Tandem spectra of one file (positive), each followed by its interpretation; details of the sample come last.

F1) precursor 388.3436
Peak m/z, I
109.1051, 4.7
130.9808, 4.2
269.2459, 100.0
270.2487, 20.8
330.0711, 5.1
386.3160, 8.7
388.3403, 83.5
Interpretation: Tentative composition C22H46NO4+. This scan alone may not settle the call. Observed at 5.7 min.
Peak assignments: 388.3403 precursor | 269.2459 C17H33O2+

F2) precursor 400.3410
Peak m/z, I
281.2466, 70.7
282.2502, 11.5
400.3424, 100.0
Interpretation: Tentative composition C23H46NO4+. This scan alone may not settle the call. Observed at 5.7 min.
Peak assignments: 400.3424 precursor | 281.2466 C18H33O2+

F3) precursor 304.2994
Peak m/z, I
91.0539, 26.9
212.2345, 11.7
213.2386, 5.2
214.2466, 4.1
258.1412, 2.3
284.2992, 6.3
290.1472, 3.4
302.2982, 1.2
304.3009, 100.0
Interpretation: Ion formula C21H38N+; adduct and structure open. This scan alone may not settle the call. Observed at 5.7 min.

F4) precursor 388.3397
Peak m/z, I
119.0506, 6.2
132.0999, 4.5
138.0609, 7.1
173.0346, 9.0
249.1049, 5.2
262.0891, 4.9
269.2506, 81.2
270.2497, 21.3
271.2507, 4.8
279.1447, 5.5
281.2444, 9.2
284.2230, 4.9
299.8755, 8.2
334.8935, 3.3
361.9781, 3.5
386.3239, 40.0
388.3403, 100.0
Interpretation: Tentative composition C22H46NO4+. This scan alone may not settle the call. Observed at 5.7 min.

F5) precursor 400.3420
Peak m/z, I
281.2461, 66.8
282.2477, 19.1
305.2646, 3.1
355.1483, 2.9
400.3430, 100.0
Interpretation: Tentative composition C23H46NO4+. This scan alone may not settle the call. Observed at 5.7 min.
Peak assignments: 400.3430 precursor | 281.2461 C18H33O2+

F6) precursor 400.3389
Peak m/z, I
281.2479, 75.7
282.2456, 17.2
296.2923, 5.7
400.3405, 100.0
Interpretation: Tentative composition C23H46NO4+. This scan alone may not settle the call. Observed at 5.7 min.
Peak assignments: 400.3405 precursor | 296.2923 C19H38NO+ | 281.2479 C18H33O2+

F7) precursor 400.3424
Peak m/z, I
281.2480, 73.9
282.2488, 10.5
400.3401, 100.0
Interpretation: Tentative composition C23H46NO4+. This scan alone may not settle the call. Observed at 5.7 min.
Peak assignments: 400.3401 precursor | 281.2480 C18H33O2+

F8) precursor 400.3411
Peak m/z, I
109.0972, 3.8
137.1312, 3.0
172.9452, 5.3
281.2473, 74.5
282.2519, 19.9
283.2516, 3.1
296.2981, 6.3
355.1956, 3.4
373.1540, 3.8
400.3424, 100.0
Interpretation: Tentative composition C23H46NO4+. This scan alone may not settle the call. Observed at 5.7 min.
Peak assignments: 400.3424 precursor | 281.2473 C18H33O2+ | 137.1312 C10H17+

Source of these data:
Organism or sample type: Homo sapiens
Instrument: maXis
Preparation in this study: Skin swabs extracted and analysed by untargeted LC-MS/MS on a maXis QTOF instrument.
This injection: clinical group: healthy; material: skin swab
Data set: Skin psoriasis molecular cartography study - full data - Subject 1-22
